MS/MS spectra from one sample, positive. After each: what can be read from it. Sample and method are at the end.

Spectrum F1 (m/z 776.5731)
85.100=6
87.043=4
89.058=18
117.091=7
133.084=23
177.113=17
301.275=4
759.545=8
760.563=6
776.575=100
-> Ion formula probably C38H82NO14+. A better scan would help confirm this. Elutes at 6.5 min.

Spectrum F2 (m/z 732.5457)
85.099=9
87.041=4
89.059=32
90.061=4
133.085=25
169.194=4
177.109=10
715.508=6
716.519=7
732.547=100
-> Ion C36H78NO13+, likely [M+NH4]+ of C36H74O13; structure open. Class: Organooxygen compounds. Elutes at 6.5 min.
Possible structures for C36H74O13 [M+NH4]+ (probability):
- CCCCCCCCCCCCOCCOCCOCCOCCOCCOCCOCCOCCOCCOCCOCCOCCO, p=0.38
- something else, p=0.62
Assigned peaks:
- m/z 89.059 C4H9O2+
- m/z 133.085 C6H13O3+
- m/z 169.194 C12H25+
- m/z 732.547 C36H78NO13+ precursor

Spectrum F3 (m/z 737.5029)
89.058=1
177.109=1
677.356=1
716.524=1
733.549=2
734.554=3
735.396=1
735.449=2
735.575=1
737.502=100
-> The ion is C36H74NaO13+. Another ion of the same compound would help confirm this. Elutes at 6.5 min.

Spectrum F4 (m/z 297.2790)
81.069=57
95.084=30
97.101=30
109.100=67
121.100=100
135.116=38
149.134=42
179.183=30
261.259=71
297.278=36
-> The ion is C19H37O2+. A better scan would help confirm this. Elutes at 6.5 min.

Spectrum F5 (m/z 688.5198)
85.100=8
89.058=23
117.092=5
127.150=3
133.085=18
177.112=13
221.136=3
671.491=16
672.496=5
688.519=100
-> Ion C34H74NO12+, likely [M+NH4]+ of C34H70O12; structure open. Class: Organooxygen compounds. A better scan would help confirm this. Elutes at 6.5 min.
Possible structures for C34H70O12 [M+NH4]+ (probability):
- CCCCCCCCCCCCOCCOCCOCCOCCOCCOCCOCCOCCOCCOCCOCCO, p=0.31
- CCCCCCOCCOCCOCCOCCOCCOCCOCCOCCOCCOCCOCCOCCCCCC, p=0.08
- CCCCCCCCCOCCOCCOCCOCCOCCOCCOCCOCCOCCOCCOCCOCCC, p=0.04
- CCCCCCCOCCOCCOCCOCCOCCOCCOCCOCCOCCOCCOCCOCCCCC, p=0.03
- something else, p=0.54
Assigned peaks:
- m/z 117.092 C6H13O2+
- m/z 133.085 C6H13O3+
- m/z 177.112 C8H17O4+
- m/z 671.491 C34H71O12+ (loss of NH3)
- m/z 688.519 C34H74NO12+ precursor

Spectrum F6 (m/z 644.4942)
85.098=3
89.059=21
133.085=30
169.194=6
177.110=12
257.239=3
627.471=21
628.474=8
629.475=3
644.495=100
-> Ion formula probably C32H70NO11+. A better scan would help confirm this. Elutes at 6.5 min.
Possible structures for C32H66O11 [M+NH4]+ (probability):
- CCCCCCCCCCCCOCCOCCOCCOCCOCCOCCOCCOCCOCCOCCO, p=0.32
- something else, p=0.68
Assigned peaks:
- m/z 89.059 C4H9O2+
- m/z 133.085 C6H13O3+
- m/z 169.194 C12H25+
- m/z 644.495 C32H70NO11+ precursor

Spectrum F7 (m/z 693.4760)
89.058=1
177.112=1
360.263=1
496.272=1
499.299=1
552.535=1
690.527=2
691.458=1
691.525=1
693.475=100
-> Ion formula probably C36H69O12+. A better scan would help confirm this. Elutes at 6.5 min.

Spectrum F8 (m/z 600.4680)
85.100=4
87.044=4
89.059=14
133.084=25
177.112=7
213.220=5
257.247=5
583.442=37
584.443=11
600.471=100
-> [M+NH4]+ of C30H62O10; probably Polidocanol, CCCCCCCCCCCCOCCOCCOCCOCCOCCOCCOCCOCCOCCO or a near isomer. Elutes at 6.5 min.
Possible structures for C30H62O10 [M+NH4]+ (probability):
- Polidocanol, CCCCCCCCCCCCOCCOCCOCCOCCOCCOCCOCCOCCOCCO, p=0.37
- something else, p=0.63
Assigned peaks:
- m/z 87.044 C4H7O2+
- m/z 89.059 C4H9O2+
- m/z 177.112 C8H17O4+
- m/z 213.220 C14H29O+
- m/z 257.247 C16H33O2+
- m/z 583.442 C30H63O10+ (loss of NH3)
- m/z 600.471 C30H66NO10+ precursor

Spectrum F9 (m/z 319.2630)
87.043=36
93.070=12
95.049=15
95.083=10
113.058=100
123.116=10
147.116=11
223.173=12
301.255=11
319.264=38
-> The ion is C21H35O2+. A better scan would help confirm this. Elutes at 6.6 min.

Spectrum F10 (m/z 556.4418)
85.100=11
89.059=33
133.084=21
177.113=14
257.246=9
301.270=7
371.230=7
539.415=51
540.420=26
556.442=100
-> Ion C28H62NO9+, likely [M+NH4]+ of C28H58O9; structure open. A better scan would help confirm this. Elutes at 6.6 min.
Possible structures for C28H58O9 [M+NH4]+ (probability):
- Octaethylene glycol monododecyl ether, CCCCCCCCCCCCOCCOCCOCCOCCOCCOCCOCCOCCO, p=0.38
- something else, p=0.62
Assigned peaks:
- m/z 89.059 C4H9O2+
- m/z 177.113 C8H17O4+
- m/z 257.246 C16H33O2+
- m/z 539.415 C28H59O9+ (loss of NH3)
- m/z 556.442 C28H62NO9+ precursor

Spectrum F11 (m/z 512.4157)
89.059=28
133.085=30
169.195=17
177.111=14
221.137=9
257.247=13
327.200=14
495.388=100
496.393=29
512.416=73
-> Tentatively Dodecylheptaglycol, CCCCCCCCCCCCOCCOCCOCCOCCOCCOCCOCCO or a related isomer (C26H54O8, [M+NH4]+). Class: Organooxygen compounds. Elutes at 6.6 min.
Possible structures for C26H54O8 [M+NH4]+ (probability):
- Dodecylheptaglycol, CCCCCCCCCCCCOCCOCCOCCOCCOCCOCCOCCO, p=0.66
- something else, p=0.34
Assigned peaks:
- m/z 89.059 C4H9O2+
- m/z 169.195 C12H25+
- m/z 177.111 C8H17O4+
- m/z 221.137 C10H21O5+
- m/z 257.247 C16H33O2+
- m/z 327.200 C14H31O8+
- m/z 495.388 C26H55O8+ (loss of NH3)
- m/z 512.416 C26H58NO8+ precursor

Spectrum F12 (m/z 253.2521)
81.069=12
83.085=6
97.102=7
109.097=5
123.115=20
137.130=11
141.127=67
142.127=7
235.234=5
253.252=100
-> The ion is C17H33O+. A better scan would help confirm this. Elutes at 6.6 min.
Possible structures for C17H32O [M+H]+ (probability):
- 4-(4-pentylcyclohexyl)cyclohexan-1-ol, CCCCCC1CCC(C2CCC(O)CC2)CC1, p=0.14
- something else, p=0.86
Assigned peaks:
- m/z 83.085 C6H11+
- m/z 141.127 C9H17O+
- m/z 253.252 C17H33O+ precursor

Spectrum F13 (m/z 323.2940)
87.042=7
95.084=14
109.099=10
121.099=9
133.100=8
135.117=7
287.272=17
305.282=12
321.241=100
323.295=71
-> The ion is C21H39O2+. A better scan would help confirm this. Elutes at 6.6 min.

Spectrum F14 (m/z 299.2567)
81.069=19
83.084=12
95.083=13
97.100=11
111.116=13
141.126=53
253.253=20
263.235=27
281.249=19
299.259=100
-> Ion C18H35O3+, likely [M+H]+ of C18H34O3; structure open. Elutes at 6.6 min.
Possible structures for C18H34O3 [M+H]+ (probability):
- 10-Oxooctadecanoic acid, CCCCCCCCC(=O)CCCCCCCCC(=O)O, p=0.26
- FA 18:1+1O, CCCCCCCCC1OC1CCCCCCCC(=O)O, p=0.05
- something else, p=0.69
Assigned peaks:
- m/z 81.069 C6H9+
- m/z 97.100 C7H13+
- m/z 111.116 C8H15+
- m/z 141.126 C9H17O+
- m/z 253.253 C17H33O+ (loss of CH2O2)
- m/z 263.235 C18H31O+ (loss of 2 H2O)
- m/z 299.259 C18H35O3+ precursor

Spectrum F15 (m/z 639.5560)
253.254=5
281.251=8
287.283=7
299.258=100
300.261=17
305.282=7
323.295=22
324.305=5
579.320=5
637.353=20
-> Ion formula probably C39H75O6+. Elutes at 6.6 min.
Assigned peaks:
- m/z 299.258 C18H35O3+
- m/z 305.282 C21H37O+
- m/z 323.295 C21H39O2+

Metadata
Sample origin: Homo sapiens
Acquired on: maXis
Study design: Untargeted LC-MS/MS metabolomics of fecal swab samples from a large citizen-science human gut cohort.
Material: feces
Extract: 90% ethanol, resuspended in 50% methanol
Clinical group: unhealthy (not otherwise specified)
Data set: AmericanGut3K dataset
Accession: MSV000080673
